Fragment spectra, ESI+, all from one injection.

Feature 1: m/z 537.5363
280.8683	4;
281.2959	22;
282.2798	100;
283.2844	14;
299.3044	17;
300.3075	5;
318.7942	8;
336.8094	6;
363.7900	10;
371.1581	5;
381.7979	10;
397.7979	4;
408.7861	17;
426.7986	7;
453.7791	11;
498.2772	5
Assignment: [M+H]+ of C34H68N2O2; a weak lead is N-[2-(hexadecanoylamino)ethyl]hexadecanamide, CCCCCCCCCCCCCCCC(=O)NCCNC(=O)CCCCCCCCCCCCCCC or something close to it. Retention 10.6 min.
Candidates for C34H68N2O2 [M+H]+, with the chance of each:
N-[2-(hexadecanoylamino)ethyl]hexadecanamide, CCCCCCCCCCCCCCCC(=O)NCCNC(=O)CCCCCCCCCCCCCCC (64%)
something else (36%)
Peak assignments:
282.2798 = C18H36NO+
281.2959 = C18H37N2+

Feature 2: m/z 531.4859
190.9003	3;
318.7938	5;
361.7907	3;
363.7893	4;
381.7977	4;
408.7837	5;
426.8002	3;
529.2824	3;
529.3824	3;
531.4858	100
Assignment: Ion formula C32H64N2NaO2+; adduct and structure open. Another ion of the same compound would help confirm this. Retention 10.7 min.

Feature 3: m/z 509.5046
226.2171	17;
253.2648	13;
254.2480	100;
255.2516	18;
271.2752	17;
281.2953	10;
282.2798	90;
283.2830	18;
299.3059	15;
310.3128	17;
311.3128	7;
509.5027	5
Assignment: [M+H]+ of C32H64N2O2; a weak lead is N-[2-(tetradecanoylamino)ethyl]hexadecanamide, CCCCCCCCCCCCCCCC(=O)NCCNC(=O)CCCCCCCCCCCCC or something close to it. Class: Fatty Acyls. Retention 10.7 min.
Candidates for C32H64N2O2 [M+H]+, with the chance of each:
N-[2-(tetradecanoylamino)ethyl]hexadecanamide, CCCCCCCCCCCCCCCC(=O)NCCNC(=O)CCCCCCCCCCCCC (50%)
something else (50%)
Peak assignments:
509.5027 = C32H65N2O2+ precursor
310.3128 = C20H40NO+
299.3059 = C18H39N2O+
282.2798 = C18H36NO+
281.2953 = C18H37N2+
271.2752 = C16H35N2O+
254.2480 = C16H32NO+
253.2648 = C16H33N2+
226.2171 = C14H28NO+

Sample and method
Species: Acinonyx jubatus
Mass spectrometer: maXis
Sample: material: feces; extract: 50% methanol; method: C18 UHPLC, maXis Q-TOF, positive mode; treatment: diet transition phase 2
Project: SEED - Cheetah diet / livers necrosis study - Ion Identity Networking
Keywords: cheetah, liver, diet, food, fecal
MassIVE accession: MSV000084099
